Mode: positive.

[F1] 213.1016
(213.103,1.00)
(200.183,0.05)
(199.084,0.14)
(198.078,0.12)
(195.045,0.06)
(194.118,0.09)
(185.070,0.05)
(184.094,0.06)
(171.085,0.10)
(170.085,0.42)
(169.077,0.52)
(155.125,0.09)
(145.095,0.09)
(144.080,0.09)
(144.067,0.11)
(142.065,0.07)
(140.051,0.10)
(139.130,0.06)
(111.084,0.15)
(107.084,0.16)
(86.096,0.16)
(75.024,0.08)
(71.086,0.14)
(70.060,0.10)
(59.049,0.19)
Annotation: Tentatively Harmine, COc1ccc2c(c1)[nH]c1c(C)nccc12 or a related isomer (C13H12N2O, [M+H]+). RT 627 s.

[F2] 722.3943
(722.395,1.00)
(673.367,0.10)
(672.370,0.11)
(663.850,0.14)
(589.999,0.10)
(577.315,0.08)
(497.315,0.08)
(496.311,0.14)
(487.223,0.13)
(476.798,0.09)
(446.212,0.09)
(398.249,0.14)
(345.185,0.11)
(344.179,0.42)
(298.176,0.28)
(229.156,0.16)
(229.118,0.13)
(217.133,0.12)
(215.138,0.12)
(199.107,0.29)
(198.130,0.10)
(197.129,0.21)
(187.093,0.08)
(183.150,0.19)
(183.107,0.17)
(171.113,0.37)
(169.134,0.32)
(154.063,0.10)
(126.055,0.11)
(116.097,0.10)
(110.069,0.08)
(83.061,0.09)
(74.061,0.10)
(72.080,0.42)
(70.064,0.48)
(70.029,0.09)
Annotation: Small ions: 83.061 C4H7N2+, 72.080 C4H10N+, 70.029 C3H4NO+. Formula: undetermined. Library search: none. RT 640 s.

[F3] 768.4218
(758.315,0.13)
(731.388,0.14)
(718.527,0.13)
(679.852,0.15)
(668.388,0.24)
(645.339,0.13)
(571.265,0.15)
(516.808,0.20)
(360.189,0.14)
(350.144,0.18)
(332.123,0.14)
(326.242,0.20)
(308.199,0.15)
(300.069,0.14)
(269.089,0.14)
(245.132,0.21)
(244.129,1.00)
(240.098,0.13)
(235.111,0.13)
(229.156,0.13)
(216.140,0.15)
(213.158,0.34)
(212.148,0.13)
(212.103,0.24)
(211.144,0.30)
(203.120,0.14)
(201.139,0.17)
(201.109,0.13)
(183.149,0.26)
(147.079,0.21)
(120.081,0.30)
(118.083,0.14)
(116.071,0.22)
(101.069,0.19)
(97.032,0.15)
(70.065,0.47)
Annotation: Small ions: 120.081 C8H10N+, 116.071 C5H10NO2+, 70.065 C4H8N+. Formula: undetermined. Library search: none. RT 620 s.

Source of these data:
Organism: Pseudomonas aeruginosa
Instrument: timsTOF Pro
This injection: medium: LB medium; method: reversed-phase C18 LC-MS, ESI positive, timsTOF Pro; strain: isolate F1764; time: grown to OD600 about 2; material: bacterial cell pellet; extract: methanol
Data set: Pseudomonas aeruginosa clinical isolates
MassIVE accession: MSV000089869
